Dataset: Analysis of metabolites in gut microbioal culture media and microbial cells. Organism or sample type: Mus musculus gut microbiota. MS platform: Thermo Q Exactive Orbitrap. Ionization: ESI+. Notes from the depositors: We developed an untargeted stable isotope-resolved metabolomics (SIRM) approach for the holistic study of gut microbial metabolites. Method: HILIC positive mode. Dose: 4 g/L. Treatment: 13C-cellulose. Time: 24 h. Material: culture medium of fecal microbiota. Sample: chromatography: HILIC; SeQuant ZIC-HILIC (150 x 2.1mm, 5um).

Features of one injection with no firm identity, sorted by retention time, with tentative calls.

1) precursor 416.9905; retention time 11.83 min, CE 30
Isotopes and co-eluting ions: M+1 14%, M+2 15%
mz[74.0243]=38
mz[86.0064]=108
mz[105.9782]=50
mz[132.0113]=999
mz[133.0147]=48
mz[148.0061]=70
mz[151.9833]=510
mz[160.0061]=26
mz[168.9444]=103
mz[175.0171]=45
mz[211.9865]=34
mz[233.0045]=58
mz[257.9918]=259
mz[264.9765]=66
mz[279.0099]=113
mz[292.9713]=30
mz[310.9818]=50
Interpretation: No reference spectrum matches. Formula candidates: C10H13N2O12S2+, score 0.42.

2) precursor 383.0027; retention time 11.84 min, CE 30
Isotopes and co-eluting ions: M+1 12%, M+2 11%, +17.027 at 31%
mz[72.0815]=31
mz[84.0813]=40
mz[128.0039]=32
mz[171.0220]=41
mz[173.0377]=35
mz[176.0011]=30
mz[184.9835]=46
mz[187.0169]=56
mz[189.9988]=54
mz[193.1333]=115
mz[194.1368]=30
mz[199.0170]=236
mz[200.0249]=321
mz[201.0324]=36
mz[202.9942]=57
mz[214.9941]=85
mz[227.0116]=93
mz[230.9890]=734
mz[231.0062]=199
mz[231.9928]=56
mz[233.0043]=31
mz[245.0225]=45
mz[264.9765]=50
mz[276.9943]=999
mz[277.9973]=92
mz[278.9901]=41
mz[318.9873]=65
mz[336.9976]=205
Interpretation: Tentative composition C11H15N2O7S3+. This ion alone may not settle the call.
Fragment ions: 336.9976 C10H13N2O5S3+; 318.9873 C10H11N2O4S3+; 278.9901 C11H7N2O3S2+; 276.9943 C8H9N2O5S2+; 264.9765 C7H9N2O3S3+; 230.9890 C7H7N2O3S2+; 227.0116 C8H7N2O4S+; 214.9941 C7H7N2O2S2+; 200.0249 C7H8N2O3S+•; 199.0170 C7H7N2O3S+; 187.0169 C6H7N2O3S+; 171.0220 C6H7N2O2S+

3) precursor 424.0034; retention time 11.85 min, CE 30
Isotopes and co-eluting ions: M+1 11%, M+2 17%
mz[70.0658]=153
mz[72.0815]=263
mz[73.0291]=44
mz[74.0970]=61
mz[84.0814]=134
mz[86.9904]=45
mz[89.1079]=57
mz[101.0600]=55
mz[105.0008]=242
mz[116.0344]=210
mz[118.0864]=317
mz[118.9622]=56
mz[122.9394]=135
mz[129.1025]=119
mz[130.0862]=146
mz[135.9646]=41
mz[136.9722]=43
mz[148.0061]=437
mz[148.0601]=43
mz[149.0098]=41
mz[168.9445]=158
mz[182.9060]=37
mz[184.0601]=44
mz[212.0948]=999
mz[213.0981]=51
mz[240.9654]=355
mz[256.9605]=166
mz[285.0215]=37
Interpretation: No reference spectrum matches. Formula candidates: C12H15N3O8PS2+, score 0.19. Fragments with one fitting formula: 118.0864 C5H12NO2+, 116.0344 C4H6NO3+, 89.1079 C4H13N2+, 84.0814 C5H10N+, 74.0970 C4H12N+, 72.0815 C4H10N+, 70.0658 C4H8N+. Commonly read as 70.0658 (proline immonium), though other structures fit.

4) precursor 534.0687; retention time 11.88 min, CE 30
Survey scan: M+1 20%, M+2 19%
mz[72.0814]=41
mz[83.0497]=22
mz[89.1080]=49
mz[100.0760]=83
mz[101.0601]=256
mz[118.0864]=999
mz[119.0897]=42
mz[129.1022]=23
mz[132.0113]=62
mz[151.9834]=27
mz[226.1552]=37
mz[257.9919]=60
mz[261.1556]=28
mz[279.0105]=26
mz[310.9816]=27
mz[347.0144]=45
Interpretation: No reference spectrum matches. No formula scored well. Fragments with one fitting formula: 118.0864 C5H12NO2+, 101.0601 C5H9O2+, 100.0760 C5H10NO+.

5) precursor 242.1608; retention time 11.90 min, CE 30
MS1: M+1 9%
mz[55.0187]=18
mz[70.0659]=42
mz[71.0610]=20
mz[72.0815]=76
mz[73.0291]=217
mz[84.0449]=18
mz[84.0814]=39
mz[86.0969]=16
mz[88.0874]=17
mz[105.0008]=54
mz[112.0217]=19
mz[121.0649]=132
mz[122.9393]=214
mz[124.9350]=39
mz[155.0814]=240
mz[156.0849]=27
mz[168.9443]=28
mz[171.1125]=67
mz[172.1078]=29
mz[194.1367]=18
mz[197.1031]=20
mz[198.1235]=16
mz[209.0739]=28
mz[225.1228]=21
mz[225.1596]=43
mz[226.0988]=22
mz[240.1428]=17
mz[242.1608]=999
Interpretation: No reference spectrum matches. No formula scored well. Fragments with one fitting formula: 172.1078 C7H14N3O2+, 88.0874 C3H10N3+, 71.0610 C3H7N2+.

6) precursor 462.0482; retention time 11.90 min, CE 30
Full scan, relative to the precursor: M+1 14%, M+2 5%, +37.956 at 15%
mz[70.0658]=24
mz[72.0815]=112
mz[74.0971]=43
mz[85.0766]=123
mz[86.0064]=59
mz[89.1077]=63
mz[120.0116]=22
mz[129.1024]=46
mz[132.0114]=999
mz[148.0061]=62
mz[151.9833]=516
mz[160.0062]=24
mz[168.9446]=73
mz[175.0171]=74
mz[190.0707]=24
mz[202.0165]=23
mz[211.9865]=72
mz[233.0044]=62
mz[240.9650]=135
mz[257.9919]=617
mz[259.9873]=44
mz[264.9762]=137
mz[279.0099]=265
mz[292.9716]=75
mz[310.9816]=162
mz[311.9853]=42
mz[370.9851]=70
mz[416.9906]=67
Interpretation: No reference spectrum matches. Formula candidates: C14H17N5O9PS+, score 0.24; C12H20N3O12S2+, score 0.10; C12H22N3O10P2S+, score 0.09. Fragments with one fitting formula: 89.1077 C4H13N2+, 85.0766 C4H9N2+, 72.0815 C4H10N+.

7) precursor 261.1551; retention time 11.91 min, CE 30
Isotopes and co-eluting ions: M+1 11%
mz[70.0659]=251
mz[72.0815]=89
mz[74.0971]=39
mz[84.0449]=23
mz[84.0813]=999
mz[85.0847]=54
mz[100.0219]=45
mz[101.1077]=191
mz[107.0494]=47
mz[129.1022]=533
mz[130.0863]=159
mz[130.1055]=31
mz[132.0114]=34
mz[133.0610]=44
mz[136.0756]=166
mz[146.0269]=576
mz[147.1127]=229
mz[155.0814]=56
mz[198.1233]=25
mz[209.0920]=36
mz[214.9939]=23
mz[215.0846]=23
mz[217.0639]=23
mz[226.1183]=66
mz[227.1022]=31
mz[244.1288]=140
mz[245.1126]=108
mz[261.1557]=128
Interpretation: [M+H]+ of C10H20N4O4; a weak lead is Lys-Asn, NCCCCC(N)C(=O)NC(CC(N)=O)C(=O)O or something close to it.
Fragment ions: 261.1557 precursor; 244.1288 C10H18N3O4+; 226.1183 C10H16N3O3+; 155.0814 C7H11N2O2+; 147.1127 C6H15N2O2+; 136.0756 C8H10NO+; 133.0610 C4H9N2O3+; 130.0863 C6H12NO2+; 129.1022 C6H13N2O+; 107.0494 C7H7O+; 101.1077 C5H13N2+; 84.0813 C5H10N+; 72.0815 C4H10N+; 70.0659 C4H8N+
Ranked candidates for C10H20N4O4 [M+H]+: Lys-Asn, NCCCCC(N)C(=O)NC(CC(N)=O)C(=O)O 0.26; Asparaginyl-Lysine, NCCCCC(NC(=O)C(N)CC(N)=O)C(=O)O 0.05; not listed 0.69

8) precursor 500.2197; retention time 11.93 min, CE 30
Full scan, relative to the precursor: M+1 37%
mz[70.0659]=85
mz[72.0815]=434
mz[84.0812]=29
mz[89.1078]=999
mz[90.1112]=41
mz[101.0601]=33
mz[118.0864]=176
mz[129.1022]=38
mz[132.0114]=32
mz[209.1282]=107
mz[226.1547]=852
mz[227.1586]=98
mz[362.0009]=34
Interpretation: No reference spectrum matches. No formula scored well. Fragments with one fitting formula: 118.0864 C5H12NO2+, 89.1078 C4H13N2+, 72.0815 C4H10N+, 70.0659 C4H8N+.

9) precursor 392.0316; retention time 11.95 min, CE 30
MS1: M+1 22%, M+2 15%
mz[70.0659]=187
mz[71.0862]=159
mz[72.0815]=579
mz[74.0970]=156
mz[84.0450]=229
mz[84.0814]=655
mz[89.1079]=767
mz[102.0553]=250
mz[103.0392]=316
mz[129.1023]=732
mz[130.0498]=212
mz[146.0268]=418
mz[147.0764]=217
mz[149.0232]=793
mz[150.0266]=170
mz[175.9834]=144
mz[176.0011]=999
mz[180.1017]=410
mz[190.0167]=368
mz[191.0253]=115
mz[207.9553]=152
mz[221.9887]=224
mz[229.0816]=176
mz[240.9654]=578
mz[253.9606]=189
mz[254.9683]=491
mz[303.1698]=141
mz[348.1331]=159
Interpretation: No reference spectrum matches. Formula candidates: C11H14N5O7S2+, score 0.08. Fragments with one fitting formula: 147.0764 C5H11N2O3+, 130.0498 C5H8NO3+, 103.0392 C4H7O3+, 102.0553 C4H8NO2+, 89.1079 C4H13N2+, 84.0814 C5H10N+, 84.0450 C4H6NO+, 74.0970 C4H12N+, 72.0815 C4H10N+, 71.0862 C5H11+, 70.0659 C4H8N+. Commonly read as 84.0814 (lysine or pipecolate immonium), 84.0450 (glutamate or glutamine fragment), 70.0659 (proline immonium), though other structures fit.

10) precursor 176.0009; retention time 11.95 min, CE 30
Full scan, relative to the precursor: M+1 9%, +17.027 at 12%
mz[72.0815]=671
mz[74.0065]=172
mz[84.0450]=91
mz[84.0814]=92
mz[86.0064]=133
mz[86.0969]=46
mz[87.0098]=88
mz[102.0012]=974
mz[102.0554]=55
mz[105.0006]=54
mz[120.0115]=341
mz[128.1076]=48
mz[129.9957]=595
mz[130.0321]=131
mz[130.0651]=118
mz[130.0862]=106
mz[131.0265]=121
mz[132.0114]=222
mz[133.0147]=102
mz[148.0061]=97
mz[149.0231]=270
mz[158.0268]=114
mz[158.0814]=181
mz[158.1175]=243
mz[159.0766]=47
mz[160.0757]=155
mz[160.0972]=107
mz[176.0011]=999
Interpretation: Ion C5H6NO4S+, likely [M+H]+ of C5H5NO4S; structure open.
Fragment ions: 176.0011 precursor; 148.0061 C4H6NO3S+; 132.0114 C4H6NO2S+; 129.9957 C4H4NO2S+; 120.0115 C3H6NO2S+; 105.0006 C3H5O2S+; 102.0012 C3H4NOS+; 86.0064 C3H4NS+; 84.0450 C4H6NO+; 74.0065 C2H4NS+

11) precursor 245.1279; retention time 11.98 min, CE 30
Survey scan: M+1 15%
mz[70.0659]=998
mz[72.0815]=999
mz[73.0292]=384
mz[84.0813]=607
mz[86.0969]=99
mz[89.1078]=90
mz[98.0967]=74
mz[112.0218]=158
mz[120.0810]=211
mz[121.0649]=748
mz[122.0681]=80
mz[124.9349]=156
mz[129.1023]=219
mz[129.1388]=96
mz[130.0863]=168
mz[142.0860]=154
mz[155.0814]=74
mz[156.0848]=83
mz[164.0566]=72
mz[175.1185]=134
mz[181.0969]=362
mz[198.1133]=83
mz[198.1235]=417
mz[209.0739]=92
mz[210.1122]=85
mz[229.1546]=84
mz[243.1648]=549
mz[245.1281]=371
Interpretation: Tentative composition C14H17N2O2+.
Fragment ions: 245.1281 precursor; 181.0969 C9H13N2O2+; 155.0814 C7H11N2O2+; 142.0860 C7H12NO2+; 130.0863 C6H12NO2+; 129.1023 C6H13N2O+; 121.0649 C8H9O+; 120.0810 C8H10N+; 98.0967 C6H12N+; 86.0969 C5H12N+; 84.0813 C5H10N+; 73.0292 C3H5O2+; 72.0815 C4H10N+; 70.0659 C4H8N+

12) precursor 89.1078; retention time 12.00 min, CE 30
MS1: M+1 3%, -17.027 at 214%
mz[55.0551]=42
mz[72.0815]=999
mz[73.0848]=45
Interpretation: Ion C4H13N2+, likely [M+H]+ of C4H12N2; structure open. Class: Organonitrogen compounds.
Fragment ions: 72.0815 C4H10N+
Ranked candidates for C4H12N2 [M+H]+: Putrescine, NCCCCN 0.16; 1,1-Dimethylethylenediamine, CN(C)CCN 0.05; N-Ethylethylenediamine, CCNCCN 0.03; not listed 0.76

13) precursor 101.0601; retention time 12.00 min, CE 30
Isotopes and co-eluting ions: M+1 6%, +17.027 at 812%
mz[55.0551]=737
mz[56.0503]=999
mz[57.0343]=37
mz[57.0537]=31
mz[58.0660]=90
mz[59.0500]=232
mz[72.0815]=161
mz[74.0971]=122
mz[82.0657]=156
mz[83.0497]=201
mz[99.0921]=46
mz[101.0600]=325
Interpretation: Ion C5H9O2+, likely [M+H]+ of C5H8O2; structure open.

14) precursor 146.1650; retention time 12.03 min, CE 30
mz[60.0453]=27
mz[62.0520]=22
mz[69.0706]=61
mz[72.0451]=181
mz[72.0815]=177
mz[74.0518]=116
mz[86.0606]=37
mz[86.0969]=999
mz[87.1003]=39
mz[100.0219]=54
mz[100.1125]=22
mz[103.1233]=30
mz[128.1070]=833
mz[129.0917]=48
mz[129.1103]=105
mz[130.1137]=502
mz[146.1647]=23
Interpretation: [M+H]+ of C7H19N3, probably spermidine, NCCCCNCCCN. The spectrum may be mixed.

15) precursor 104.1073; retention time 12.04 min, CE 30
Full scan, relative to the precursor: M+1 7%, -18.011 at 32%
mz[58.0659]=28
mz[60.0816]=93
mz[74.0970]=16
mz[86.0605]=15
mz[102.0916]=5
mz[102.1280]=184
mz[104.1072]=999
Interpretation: Tentative composition C5H14NO+.

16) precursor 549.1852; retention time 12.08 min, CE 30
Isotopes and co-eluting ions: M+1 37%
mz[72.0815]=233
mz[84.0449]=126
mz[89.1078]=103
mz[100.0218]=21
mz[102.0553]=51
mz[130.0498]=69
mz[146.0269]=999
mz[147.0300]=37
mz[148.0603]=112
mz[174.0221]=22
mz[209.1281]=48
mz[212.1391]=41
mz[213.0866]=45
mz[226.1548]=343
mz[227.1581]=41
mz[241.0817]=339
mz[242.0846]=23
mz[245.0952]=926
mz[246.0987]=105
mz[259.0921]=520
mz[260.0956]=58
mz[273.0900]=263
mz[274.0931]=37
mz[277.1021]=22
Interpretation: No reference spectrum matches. No formula scored well. Fragments with one fitting formula: 130.0498 C5H8NO3+, 102.0553 C4H8NO2+, 89.1078 C4H13N2+, 84.0449 C4H6NO+, 72.0815 C4H10N+.

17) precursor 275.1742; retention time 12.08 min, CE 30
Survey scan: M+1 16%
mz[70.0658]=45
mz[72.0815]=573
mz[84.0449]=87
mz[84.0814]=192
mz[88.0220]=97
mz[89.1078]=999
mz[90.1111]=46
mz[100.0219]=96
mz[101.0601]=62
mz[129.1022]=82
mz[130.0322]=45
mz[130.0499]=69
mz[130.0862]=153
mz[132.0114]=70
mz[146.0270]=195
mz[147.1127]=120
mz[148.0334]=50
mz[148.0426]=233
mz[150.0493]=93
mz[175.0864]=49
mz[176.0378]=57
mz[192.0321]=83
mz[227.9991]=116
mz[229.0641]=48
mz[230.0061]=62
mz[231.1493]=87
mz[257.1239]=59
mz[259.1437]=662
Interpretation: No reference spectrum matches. Formula candidates: C16H23N2O2+, score 0.54. If right, neutral C16H22N2O2, [M+H]+. Under C16H23N2O2+: main product ions: 259.1437 C15H19N2O2+, 231.1493 C14H19N2O+, 175.0864 C10H11N2O+, 147.1127 C6H15N2O2+, 130.0862 C6H12NO2+, 129.1022 C6H13N2O+, 101.0601 C5H9O2+, 89.1078 C4H13N2+, 84.0814 C5H10N+, 84.0449 C4H6NO+, 72.0815 C4H10N+, 70.0658 C4H8N+.

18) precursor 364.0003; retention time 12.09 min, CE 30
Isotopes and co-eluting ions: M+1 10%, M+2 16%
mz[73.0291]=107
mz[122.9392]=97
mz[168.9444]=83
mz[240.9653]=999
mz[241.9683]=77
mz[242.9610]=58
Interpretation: Reads as inorganic or metal-containing ion.

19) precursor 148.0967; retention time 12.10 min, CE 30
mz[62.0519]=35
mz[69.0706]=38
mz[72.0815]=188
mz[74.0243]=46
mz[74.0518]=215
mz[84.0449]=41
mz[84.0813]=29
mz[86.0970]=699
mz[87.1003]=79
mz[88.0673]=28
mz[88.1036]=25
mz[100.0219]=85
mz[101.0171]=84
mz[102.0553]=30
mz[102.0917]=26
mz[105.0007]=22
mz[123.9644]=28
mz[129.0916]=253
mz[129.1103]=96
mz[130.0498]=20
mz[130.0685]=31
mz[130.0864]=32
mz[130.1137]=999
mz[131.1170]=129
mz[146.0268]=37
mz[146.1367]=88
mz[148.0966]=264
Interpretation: Ion formula C6H14NO3+; adduct and structure open. The spectrum may be mixed.
